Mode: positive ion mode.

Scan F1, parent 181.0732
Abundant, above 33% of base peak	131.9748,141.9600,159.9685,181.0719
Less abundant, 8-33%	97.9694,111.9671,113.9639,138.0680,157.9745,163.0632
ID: Best ion formula, uncertain: C7H9N4O2+. A better scan would help confirm this. Much of the strong signal is not assigned to this ion. Retention 1.8 min.

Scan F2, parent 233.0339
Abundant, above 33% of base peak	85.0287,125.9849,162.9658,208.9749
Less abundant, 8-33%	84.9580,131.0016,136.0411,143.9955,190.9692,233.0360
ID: Fragments with one fitting formula: 85.0287 C4H5O2+. Retention 1.8 min.

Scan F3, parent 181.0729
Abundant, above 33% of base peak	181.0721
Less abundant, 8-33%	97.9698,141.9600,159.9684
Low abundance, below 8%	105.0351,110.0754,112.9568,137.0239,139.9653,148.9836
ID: Reads as inorganic or metal-containing ion. Retention 1.8 min.

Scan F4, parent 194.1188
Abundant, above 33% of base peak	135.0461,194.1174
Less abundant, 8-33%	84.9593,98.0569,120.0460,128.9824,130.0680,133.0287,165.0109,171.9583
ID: Composition C11H16NO2+; not identified further. A better scan would help confirm this. Retention 1.8 min.

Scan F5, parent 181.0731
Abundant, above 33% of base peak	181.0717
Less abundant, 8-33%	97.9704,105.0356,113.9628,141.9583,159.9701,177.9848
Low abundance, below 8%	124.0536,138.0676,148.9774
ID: Best ion formula, uncertain: C7H9N4O2+. A better scan would help confirm this. Retention 1.9 min.

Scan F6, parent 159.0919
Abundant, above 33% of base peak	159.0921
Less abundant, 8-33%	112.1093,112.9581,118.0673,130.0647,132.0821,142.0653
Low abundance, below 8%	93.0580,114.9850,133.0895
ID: Best ion formula, uncertain: C10H11N2+. Retention 1.9 min.

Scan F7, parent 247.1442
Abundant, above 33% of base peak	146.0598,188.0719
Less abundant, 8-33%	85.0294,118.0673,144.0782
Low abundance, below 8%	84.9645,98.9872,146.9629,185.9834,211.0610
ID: Composition C14H19N2O2+; not identified further. Retention 1.9 min.

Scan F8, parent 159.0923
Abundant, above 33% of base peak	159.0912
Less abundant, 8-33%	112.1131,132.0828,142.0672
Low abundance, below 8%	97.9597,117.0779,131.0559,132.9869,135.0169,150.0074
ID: Composition C10H11N2+; not identified further. A better scan would help confirm this. Retention 1.9 min.

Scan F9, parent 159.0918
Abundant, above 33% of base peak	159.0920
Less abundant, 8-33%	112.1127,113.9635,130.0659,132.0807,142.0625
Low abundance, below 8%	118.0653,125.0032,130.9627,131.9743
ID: Composition C10H11N2+; not identified further. Retention 1.9 min.

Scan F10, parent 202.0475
Abundant, above 33% of base peak	118.0652 [C8H8N+ (CHNaO3 lost)],146.0599,188.0713
Less abundant, 8-33%	115.0540 [C9H7+ (H2NNaO3 lost)],117.0565 [C8H7N+•],132.0779,143.0734,144.0811,159.0928,170.0612
ID: Best ion formula, uncertain: C9H9NNaO3+. This ion alone may not settle the call. Retention 2.0 min.

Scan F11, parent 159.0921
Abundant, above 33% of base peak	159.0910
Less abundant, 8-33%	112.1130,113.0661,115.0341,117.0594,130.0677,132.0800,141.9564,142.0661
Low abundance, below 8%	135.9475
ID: Likely formula C10H10N2 ([M+H]+, ion C10H11N2+). Retention 2.0 min.

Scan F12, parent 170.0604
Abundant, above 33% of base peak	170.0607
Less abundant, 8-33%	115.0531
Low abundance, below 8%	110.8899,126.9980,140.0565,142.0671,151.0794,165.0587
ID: Best ion formula, uncertain: C11H8NO+. Retention 2.1 min.

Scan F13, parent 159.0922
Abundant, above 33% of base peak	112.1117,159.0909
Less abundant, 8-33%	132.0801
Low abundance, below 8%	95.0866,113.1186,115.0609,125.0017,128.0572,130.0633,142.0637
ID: Composition C10H11N2+; not identified further. A better scan would help confirm this. Retention 2.1 min.

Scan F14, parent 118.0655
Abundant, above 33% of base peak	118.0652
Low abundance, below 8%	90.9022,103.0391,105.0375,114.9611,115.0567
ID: Best ion formula, uncertain: C8H8N+. Retention 2.1 min.

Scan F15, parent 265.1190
Abundant, above 33% of base peak	130.0503 [C5H8NO3+ (C8H9NO lost)]
Less abundant, 8-33%	91.0533,97.9666,99.0918 [C5H11N2+ (C8H6O4 lost)],113.9639,130.9647,136.0772,146.0597 [C9H8NO+ (C4H9NO3 lost)],188.0723,205.0997
ID: [M+H]+ of C13H16N2O4; best candidate, uncertain: Phenylacetylglutamine, NC(=O)CCC(NC(=O)Cc1ccccc1)C(=O)O. Likely class: Carboxylic acids and derivatives. Retention 2.1 min.
Possible structures for C13H16N2O4 [M+H]+ (probability): Phenylacetylglutamine, NC(=O)CCC(NC(=O)Cc1ccccc1)C(=O)O 0.58 | something else 0.42

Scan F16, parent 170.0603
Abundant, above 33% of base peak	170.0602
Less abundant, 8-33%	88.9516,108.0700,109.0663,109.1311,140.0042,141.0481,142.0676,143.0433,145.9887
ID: Composition C11H8NO+; not identified further. A better scan would help confirm this. Retention 2.1 min.

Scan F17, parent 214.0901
Abundant, above 33% of base peak	136.0756 [C8H10NO+ (C2H6OS lost)],151.0995 [C9H13NO+•]
Less abundant, 8-33%	143.9970,150.0926,152.1019,214.0907 [C10H16NO2S+ precursor]
Low abundance, below 8%	122.0926,166.9782,169.1393,173.9587
ID: Likely formula C10H15NO2S ([M+H]+, ion C10H16NO2S+). Likely class: Pyridines and derivatives. A better scan would help confirm this. Retention 2.1 min.
Possible structures for C10H15NO2S [M+H]+ (probability): 4-methoxy-3,5-dimethyl-2-(methylsulfinylmethyl)pyridine, COc1c(C)cnc(CS(C)=O)c1C 0.14 | something else 0.86

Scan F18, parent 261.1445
Abundant, above 33% of base peak	86.0960 [C5H12N+ (C6H9NO5 lost)],132.1025 [C6H14NO2+ (C5H7NO3 lost)],261.1432 [C11H21N2O5+ precursor]
Less abundant, 8-33%	84.0458,87.1004,130.0499 [C5H8NO3+ (C6H13NO2 lost)],198.1053,199.1169,244.1154
Low abundance, below 8%	162.9955
ID: Tentatively gamma-Glutamylleucine, CC(C)CC(NC(=O)CCC(N)C(=O)O)C(=O)O or a related isomer (C11H20N2O5, [M+H]+). Likely class: Carboxylic acids and derivatives. Retention 2.1 min.
Possible structures for C11H20N2O5 [M+H]+ (probability): gamma-Glutamylleucine, CC(C)CC(NC(=O)CCC(N)C(=O)O)C(=O)O 0.43 | gamma-Glu-Ile, CCC(C)C(NC(=O)CCC(N)C(=O)O)C(=O)O 0.20 | 2-[[(4S)-4-amino-4-carboxybutanoyl]amino]hexanoic acid, CCCCC(NC(=O)CCC(N)C(=O)O)C(=O)O 0.03 | something else 0.34

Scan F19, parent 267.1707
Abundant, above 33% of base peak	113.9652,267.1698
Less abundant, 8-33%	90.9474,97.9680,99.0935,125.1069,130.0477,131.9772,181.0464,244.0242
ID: Best ion formula, uncertain: C14H23N2O3+. Much of the strong signal is not assigned to this ion. Retention 2.2 min.

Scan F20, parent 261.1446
Abundant, above 33% of base peak	86.0972 [C5H12N+ (C6H9NO5 lost)],132.1019 [C6H14NO2+ (C5H7NO3 lost)],261.1446 [C11H21N2O5+ precursor]
Less abundant, 8-33%	84.0444 [C4H6NO+ (C7H15NO4 lost)],130.0511,198.1132 [C10H16NO3+ (CH5NO2 lost)],244.1181 [C11H18NO5+ (NH3 lost)]
Low abundance, below 8%	85.0492,87.1032,245.1206
ID: Tentatively gamma-Glutamylleucine, CC(C)CC(NC(=O)CCC(N)C(=O)O)C(=O)O or a related isomer (C11H20N2O5, [M+H]+). Likely class: Carboxylic acids and derivatives. Retention 2.2 min.
Possible structures for C11H20N2O5 [M+H]+ (probability): gamma-Glutamylleucine, CC(C)CC(NC(=O)CCC(N)C(=O)O)C(=O)O 0.55 | gamma-Glu-Ile, CCC(C)C(NC(=O)CCC(N)C(=O)O)C(=O)O 0.15 | 2-[[(4S)-4-amino-4-carboxybutanoyl]amino]hexanoic acid, CCCCC(NC(=O)CCC(N)C(=O)O)C(=O)O 0.08 | something else 0.22

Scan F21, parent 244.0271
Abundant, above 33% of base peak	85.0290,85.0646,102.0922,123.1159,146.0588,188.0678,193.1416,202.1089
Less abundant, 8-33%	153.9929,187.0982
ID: Fragments with one fitting formula: 85.0290 C4H5O2+. Retention 2.2 min.

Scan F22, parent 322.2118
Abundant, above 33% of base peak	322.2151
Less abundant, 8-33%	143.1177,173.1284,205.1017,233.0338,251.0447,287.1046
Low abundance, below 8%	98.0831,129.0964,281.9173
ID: Not annotated. Retention 2.2 min.

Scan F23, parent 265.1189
Abundant, above 33% of base peak	130.0509 [C5H8NO3+ (C8H9NO lost)]
Less abundant, 8-33%	84.0439 [C4H6NO+ (C9H11NO3 lost)],91.0531,113.9640,131.0535,136.0742,147.0781,244.0248
Low abundance, below 8%	129.9777,248.0978
ID: [M+H]+ of C13H16N2O4; best candidate, uncertain: Phenylacetylglutamine, NC(=O)CCC(NC(=O)Cc1ccccc1)C(=O)O. Likely class: Carboxylic acids and derivatives. Retention 2.3 min.
Possible structures for C13H16N2O4 [M+H]+ (probability): Phenylacetylglutamine, NC(=O)CCC(NC(=O)Cc1ccccc1)C(=O)O 0.58 | something else 0.42

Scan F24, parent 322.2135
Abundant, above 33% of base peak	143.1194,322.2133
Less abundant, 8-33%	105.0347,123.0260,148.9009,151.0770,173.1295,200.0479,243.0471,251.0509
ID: Composition C17H28N3O3+; not identified further. A better scan would help confirm this. Retention 2.3 min.

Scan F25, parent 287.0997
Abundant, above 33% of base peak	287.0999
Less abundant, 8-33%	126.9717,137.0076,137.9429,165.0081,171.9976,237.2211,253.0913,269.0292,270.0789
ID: Best ion formula, uncertain: C13H16N2NaO4+. A better scan would help confirm this. Retention 2.3 min.

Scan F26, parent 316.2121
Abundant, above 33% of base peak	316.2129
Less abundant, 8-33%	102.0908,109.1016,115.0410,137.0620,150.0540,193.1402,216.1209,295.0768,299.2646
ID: Best ion formula, uncertain: C16H30NO5+. A better scan would help confirm this. Retention 2.3 min.

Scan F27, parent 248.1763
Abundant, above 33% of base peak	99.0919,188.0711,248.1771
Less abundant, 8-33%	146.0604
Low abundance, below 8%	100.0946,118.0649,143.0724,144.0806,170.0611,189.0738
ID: Best ion formula, uncertain: C14H22N3O+. Retention 2.3 min.

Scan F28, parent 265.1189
Abundant, above 33% of base peak	130.0496 [C5H8NO3+ (C8H9NO lost)]
Less abundant, 8-33%	84.0454 [C4H6NO+ (C9H11NO3 lost)],85.0299,99.0902,120.0812 [C8H10N+ (C5H7NO4 lost)],129.0670,131.0505,147.0774 [C5H11N2O3+ (C8H6O lost)],249.0089
Low abundance, below 8%	192.0076
ID: [M+H]+ of C13H16N2O4; best candidate, uncertain: Phenylacetylglutamine, NC(=O)CCC(NC(=O)Cc1ccccc1)C(=O)O. Likely class: Carboxylic acids and derivatives. Retention 2.3 min.
Possible structures for C13H16N2O4 [M+H]+ (probability): Phenylacetylglutamine, NC(=O)CCC(NC(=O)Cc1ccccc1)C(=O)O 0.58 | something else 0.42

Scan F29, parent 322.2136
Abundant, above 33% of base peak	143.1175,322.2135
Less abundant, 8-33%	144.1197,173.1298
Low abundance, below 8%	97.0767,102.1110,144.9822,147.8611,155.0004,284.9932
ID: Best ion formula, uncertain: C17H28N3O3+. Retention 2.3 min.

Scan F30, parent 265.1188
Abundant, above 33% of base peak	84.0439 [C4H6NO+ (C9H11NO3 lost)],130.0501 [C5H8NO3+ (C8H9NO lost)]
Less abundant, 8-33%	129.0641,131.0538,136.0757 [C8H10NO+ (C5H7NO3 lost)],147.0815 [C10H11O+ (C3H6N2O3 lost)],210.0456,248.0969,265.1155 [C13H17N2O4+ precursor]
Low abundance, below 8%	91.0524
ID: [M+H]+ of C13H16N2O4; best candidate, uncertain: Phenylacetylglutamine, NC(=O)CCC(NC(=O)Cc1ccccc1)C(=O)O. Likely class: Carboxylic acids and derivatives. A better scan would help confirm this. Retention 2.3 min.
Possible structures for C13H16N2O4 [M+H]+ (probability): Phenylacetylglutamine, NC(=O)CCC(NC(=O)Cc1ccccc1)C(=O)O 0.54 | something else 0.46

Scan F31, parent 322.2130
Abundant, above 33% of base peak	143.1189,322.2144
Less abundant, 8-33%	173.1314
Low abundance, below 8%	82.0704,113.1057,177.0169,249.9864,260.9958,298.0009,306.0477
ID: Likely formula C17H27N3O3 ([M+H]+, ion C17H28N3O3+). Retention 2.3 min.

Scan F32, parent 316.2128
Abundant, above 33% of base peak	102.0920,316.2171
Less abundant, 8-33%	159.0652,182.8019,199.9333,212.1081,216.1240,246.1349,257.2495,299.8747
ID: Fragments with one fitting formula: 102.0920 C5H12NO+. Formula candidates: C16H30NO5+ (score 0.40, explains 40%). Retention 2.3 min.

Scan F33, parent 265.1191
Abundant, above 33% of base peak	84.0434,130.0501 [C5H8NO3+ (C8H9NO lost)],265.1153
Less abundant, 8-33%	85.0277 [C4H5O2+ (C9H12N2O2 lost)],91.0532,129.0629,136.0763 [C8H10NO+ (C5H7NO3 lost)],147.0784,220.0975 [C12H14NO3+ (CH3NO lost)],249.0881 [C12H13N2O4+ (CH4 lost)]
ID: [M+H]+ of C13H16N2O4; best candidate, uncertain: Phenylacetylglutamine, NC(=O)CCC(NC(=O)Cc1ccccc1)C(=O)O. Likely class: Carboxylic acids and derivatives. A better scan would help confirm this. Retention 2.3 min.
Possible structures for C13H16N2O4 [M+H]+ (probability): Phenylacetylglutamine, NC(=O)CCC(NC(=O)Cc1ccccc1)C(=O)O 0.54 | something else 0.46

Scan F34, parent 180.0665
Abundant, above 33% of base peak	105.0337 [C7H5O+ (C2H5NO2 lost)]
Less abundant, 8-33%	180.0674 [C9H10NO3+ precursor]
Low abundance, below 8%	84.9635,106.0368,120.0836,124.0285,127.0311,139.9620,161.0399,176.9850
ID: Composition C9H10NO3+; not identified further. A better scan would help confirm this. Retention 2.3 min.

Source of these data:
Species: Homo sapiens
Acquired on: maXis 4G
Preparation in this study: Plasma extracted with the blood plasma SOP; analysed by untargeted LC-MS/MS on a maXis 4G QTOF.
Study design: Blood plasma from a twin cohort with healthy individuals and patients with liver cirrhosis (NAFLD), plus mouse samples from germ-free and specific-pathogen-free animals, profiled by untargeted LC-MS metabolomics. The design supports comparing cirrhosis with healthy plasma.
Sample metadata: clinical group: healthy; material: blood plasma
Dataset: Nobel twin study blood plasma
